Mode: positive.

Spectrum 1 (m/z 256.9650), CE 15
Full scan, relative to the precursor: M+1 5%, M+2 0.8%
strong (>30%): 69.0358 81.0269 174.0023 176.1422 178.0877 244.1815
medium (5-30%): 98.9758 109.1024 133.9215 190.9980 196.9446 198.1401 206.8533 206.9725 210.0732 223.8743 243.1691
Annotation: Mass differences fit C2H4O2 to 196.9446. No formula scored well. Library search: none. Retention time: 16.1 min.

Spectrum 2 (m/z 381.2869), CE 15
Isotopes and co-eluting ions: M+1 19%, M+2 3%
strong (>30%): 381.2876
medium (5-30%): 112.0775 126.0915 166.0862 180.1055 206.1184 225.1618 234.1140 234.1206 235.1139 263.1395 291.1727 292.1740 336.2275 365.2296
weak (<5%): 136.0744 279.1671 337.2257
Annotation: Best ion formula, uncertain: C20H37N4O3+. This scan alone may not settle the call. Retention time: 16.1 min.

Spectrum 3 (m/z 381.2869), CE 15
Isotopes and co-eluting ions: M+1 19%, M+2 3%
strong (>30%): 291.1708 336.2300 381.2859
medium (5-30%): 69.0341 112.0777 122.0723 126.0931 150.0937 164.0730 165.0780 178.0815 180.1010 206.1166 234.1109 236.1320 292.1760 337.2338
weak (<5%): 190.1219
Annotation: Likely formula C20H36N4O3 ([M+H]+, ion C20H37N4O3+). Retention time: 16.1 min.

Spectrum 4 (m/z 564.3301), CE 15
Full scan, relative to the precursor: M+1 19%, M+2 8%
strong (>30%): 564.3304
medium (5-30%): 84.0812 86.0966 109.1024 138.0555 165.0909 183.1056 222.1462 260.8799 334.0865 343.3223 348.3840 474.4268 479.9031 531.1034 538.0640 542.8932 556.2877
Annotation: No formula scored well. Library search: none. Retention time: 16.1 min.

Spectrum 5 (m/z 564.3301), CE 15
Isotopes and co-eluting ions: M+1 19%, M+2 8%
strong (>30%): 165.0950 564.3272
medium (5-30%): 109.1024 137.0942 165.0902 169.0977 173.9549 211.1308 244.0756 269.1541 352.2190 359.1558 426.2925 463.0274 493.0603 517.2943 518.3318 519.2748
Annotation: Mass differences fit C2H7N to 519.2748. No formula scored well. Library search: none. Retention time: 16.1 min.

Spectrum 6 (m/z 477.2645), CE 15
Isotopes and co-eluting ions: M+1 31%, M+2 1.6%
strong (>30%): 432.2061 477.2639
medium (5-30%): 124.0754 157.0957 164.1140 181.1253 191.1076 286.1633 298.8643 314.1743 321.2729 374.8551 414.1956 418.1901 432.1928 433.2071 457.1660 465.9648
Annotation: Mass differences fit C2H7N to 432.2061, C3H9N to 418.1901. No formula scored well. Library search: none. Retention time: 16.2 min.

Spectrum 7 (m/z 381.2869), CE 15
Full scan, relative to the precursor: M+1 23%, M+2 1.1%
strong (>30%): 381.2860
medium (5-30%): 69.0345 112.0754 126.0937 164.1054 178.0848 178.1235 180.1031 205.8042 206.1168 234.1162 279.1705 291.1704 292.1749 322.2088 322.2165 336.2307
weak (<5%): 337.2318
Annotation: Likely formula C20H36N4O3 ([M+H]+, ion C20H37N4O3+). This scan alone may not settle the call. Retention time: 16.3 min.
Peak assignments: 69.0345 C4H5O+; 112.0754 C6H10NO+; 164.1054 C10H14NO+; 178.0848 C10H12NO2+; 178.1235 C11H16NO+; 180.1031 C10H14NO2+; 206.1168 C12H16NO2+; 279.1705 C15H23N2O3+; 322.2088 C17H28N3O3+ (loss of C3H9N); 336.2307 C18H30N3O3+ (loss of C2H7N); 381.2860 C20H37N4O3+ (precursor)

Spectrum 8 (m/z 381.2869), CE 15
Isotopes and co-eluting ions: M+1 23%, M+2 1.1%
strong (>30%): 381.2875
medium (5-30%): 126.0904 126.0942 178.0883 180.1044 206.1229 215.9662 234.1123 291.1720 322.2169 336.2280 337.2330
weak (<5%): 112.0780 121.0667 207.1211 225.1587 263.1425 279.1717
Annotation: Best ion formula, uncertain: C20H37N4O3+. This scan alone may not settle the call. Retention time: 16.3 min.

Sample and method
Instrument: Waters SYNAPT G2-S
